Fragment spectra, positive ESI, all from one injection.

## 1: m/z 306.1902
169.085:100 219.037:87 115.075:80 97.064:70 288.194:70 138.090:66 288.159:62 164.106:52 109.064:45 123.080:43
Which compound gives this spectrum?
Ion formula probably C14H28NO6+. A better scan would help confirm this. It comes off at 211 s.
Peak formulas, by exact mass: m/z 97.064 C6H9O+; m/z 109.064 C7H9O+; m/z 115.075 C6H11O2+; m/z 138.090 C8H12NO+; m/z 164.106 C10H14NO+

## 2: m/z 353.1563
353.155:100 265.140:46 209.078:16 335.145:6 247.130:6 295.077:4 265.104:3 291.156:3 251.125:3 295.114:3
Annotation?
Likely formula C16H26O7 ([M+Na]+, ion C16H26NaO7+). It comes off at 210 s.
Peak formulas, by exact mass: m/z 209.078 C9H14NaO4+; m/z 247.130 C13H20NaO3+; m/z 251.125 C12H20NaO4+; m/z 265.104 C12H18NaO5+ loss of C4H8O2; m/z 265.140 C13H22NaO4+ loss of C3H4O3; m/z 291.156 C15H24NaO4+ loss of CH2O3; m/z 295.077 C12H16NaO7+ loss of C4H10; m/z 295.114 C13H20NaO6+ loss of C3H6O; m/z 335.145 C16H24NaO6+ loss of H2O; m/z 353.155 precursor

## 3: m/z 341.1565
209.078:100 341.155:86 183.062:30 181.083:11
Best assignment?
Likely formula C15H26O7 ([M+Na]+, ion C15H26NaO7+). It comes off at 193 s.
Peak formulas, by exact mass: m/z 181.083 C8H14NaO3+; m/z 183.062 C7H12NaO4+; m/z 209.078 C9H14NaO4+; m/z 341.155 precursor

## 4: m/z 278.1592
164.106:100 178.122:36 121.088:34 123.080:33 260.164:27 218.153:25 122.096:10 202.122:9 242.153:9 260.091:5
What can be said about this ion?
Candidate ion formulas, none certain: C12H24NO6+ (score 0.31, explains 56%). It comes off at 215 s.

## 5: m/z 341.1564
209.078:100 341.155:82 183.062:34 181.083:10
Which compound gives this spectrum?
Likely formula C15H26O7 ([M+Na]+, ion C15H26NaO7+). It comes off at 196 s.
Peak formulas, by exact mass: m/z 181.083 C8H14NaO3+; m/z 183.062 C7H12NaO4+; m/z 209.078 C9H14NaO4+; m/z 341.155 precursor

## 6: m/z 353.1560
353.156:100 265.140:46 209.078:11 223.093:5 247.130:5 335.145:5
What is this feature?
Likely formula C16H26O7 ([M+Na]+, ion C16H26NaO7+). It comes off at 225 s.
Peak formulas, by exact mass: m/z 209.078 C9H14NaO4+; m/z 223.093 C10H16NaO4+; m/z 247.130 C13H20NaO3+; m/z 265.140 C13H22NaO4+ loss of C3H4O3; m/z 335.145 C16H24NaO6+ loss of H2O; m/z 353.156 precursor

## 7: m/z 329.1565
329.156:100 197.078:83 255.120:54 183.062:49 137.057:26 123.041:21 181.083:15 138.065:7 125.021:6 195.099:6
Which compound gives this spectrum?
Likely formula C14H26O7 ([M+Na]+, ion C14H26NaO7+). It comes off at 205 s.
Peak formulas, by exact mass: m/z 125.021 C4H6NaO3+; m/z 137.057 C6H10NaO2+; m/z 181.083 C8H14NaO3+; m/z 183.062 C7H12NaO4+; m/z 195.099 C9H16NaO3+; m/z 197.078 C8H14NaO4+; m/z 255.120 C11H20NaO5+ loss of C3H6O2; m/z 329.156 precursor

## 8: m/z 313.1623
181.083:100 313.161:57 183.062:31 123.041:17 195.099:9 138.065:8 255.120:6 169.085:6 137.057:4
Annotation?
Likely formula C14H26O6 ([M+Na]+, ion C14H26NaO6+). It comes off at 222 s.
Peak formulas, by exact mass: m/z 137.057 C6H10NaO2+; m/z 169.085 C9H13O3+; m/z 181.083 C8H14NaO3+; m/z 183.062 C7H12NaO4+; m/z 195.099 C9H16NaO3+; m/z 255.120 C11H20NaO5+ loss of C3H6O; m/z 313.161 precursor

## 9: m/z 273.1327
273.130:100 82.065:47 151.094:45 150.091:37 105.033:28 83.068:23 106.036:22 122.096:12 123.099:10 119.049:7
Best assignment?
By mass alone: 122.096 C8H12N+, 82.065 C5H8N+. It comes off at 203 s.

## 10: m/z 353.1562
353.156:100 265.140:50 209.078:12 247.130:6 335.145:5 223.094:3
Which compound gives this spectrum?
Likely formula C16H26O7 ([M+Na]+, ion C16H26NaO7+). It comes off at 223 s.
Peak formulas, by exact mass: m/z 209.078 C9H14NaO4+; m/z 223.094 C10H16NaO4+; m/z 247.130 C13H20NaO3+; m/z 265.140 C13H22NaO4+ loss of C3H4O3; m/z 335.145 C16H24NaO6+ loss of H2O; m/z 353.156 precursor

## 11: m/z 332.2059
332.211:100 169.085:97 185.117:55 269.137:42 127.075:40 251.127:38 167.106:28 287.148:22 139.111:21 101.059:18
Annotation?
Precursor loses C2H7N to 287.148. Candidate ion formulas, none certain: C16H30NO6+ (score 0.60, explains 88%). If C16H30NO6+: fragment formulas: 287.148 C14H23O6+, 269.137 C14H21O5+, 251.127 C14H19O4+, 185.117 C10H17O3+, 169.085 C9H13O3+, 167.106 C10H15O2+, 139.111 C9H15O+, 127.075 C7H11O2+, 101.059 C5H9O2+. It comes off at 197 s.

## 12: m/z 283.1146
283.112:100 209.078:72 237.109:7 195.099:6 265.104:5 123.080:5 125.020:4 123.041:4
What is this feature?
Candidate ion formulas, none certain: C12H20NaO6+ (score 0.40, explains 94%). It comes off at 209 s.

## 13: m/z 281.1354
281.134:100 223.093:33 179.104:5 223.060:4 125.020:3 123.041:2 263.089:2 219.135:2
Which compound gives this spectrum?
Likely formula C13H22O5 ([M+Na]+, ion C13H22NaO5+). It comes off at 199 s.
Peak formulas, by exact mass: m/z 125.020 C4H6NaO3+; m/z 179.104 C9H16NaO2+; m/z 219.135 C12H20NaO2+ loss of CH2O3; m/z 223.093 C10H16NaO4+ loss of C3H6O; m/z 281.134 precursor

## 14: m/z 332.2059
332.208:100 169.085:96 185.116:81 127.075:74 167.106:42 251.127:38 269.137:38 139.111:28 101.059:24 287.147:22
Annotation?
Likely formula C16H26O6 ([M+NH4]+, ion C16H30NO6+). It comes off at 187 s.
Peak formulas, by exact mass: m/z 101.059 C5H9O2+; m/z 127.075 C7H11O2+; m/z 139.111 C9H15O+; m/z 167.106 C10H15O2+; m/z 169.085 C9H13O3+; m/z 185.116 C10H17O3+; m/z 251.127 C14H19O4+ loss of C2H11NO2; m/z 269.137 C14H21O5+ loss of C2H9NO; m/z 287.147 C14H23O6+ loss of C2H7N; m/z 332.208 precursor

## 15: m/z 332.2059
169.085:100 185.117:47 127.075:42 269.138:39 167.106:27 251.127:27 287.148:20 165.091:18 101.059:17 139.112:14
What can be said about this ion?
Precursor loses C2H7N to 287.148. Candidate ion formulas, none certain: C16H30NO6+ (score 0.58, explains 90%). If C16H30NO6+: main product ions: 287.148 C14H23O6+, 269.138 C14H21O5+, 251.127 C14H19O4+, 185.117 C10H17O3+, 169.085 C9H13O3+, 167.106 C10H15O2+, 165.091 C10H13O2+, 139.112 C9H15O+, 127.075 C7H11O2+, 101.059 C5H9O2+. It comes off at 203 s.

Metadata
Acquired on: LTQ Orbitrap Elite
Study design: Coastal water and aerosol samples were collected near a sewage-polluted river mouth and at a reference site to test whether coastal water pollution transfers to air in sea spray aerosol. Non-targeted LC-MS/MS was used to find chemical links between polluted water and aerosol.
This injection: run type: standard; material: sea spray aerosol on filter
Project: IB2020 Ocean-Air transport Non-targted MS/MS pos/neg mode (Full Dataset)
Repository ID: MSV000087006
